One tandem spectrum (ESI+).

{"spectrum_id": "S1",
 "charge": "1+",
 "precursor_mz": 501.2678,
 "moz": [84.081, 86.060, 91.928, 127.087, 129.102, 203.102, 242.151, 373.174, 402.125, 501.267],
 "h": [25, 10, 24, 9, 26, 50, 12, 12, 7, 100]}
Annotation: Fragments with one fitting formula: 127.087 C6H11N2O+, 86.060 C4H8NO+, 84.081 C5H10N+. No confident formula. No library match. RT = 417 s

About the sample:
Species: Homo sapiens
Acquired on: Q Exactive
Extract: methanol, then water/methanol 4:1
Method: HILIC positive DDA Q Exactive
Treatment: tobramycin
Material: sputum
Clinical group: cystic fibrosis
Aspergillus reads: absent
Dataset: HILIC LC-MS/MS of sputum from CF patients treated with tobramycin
Tags: Cystic fibrosis, HILIC, Sputum
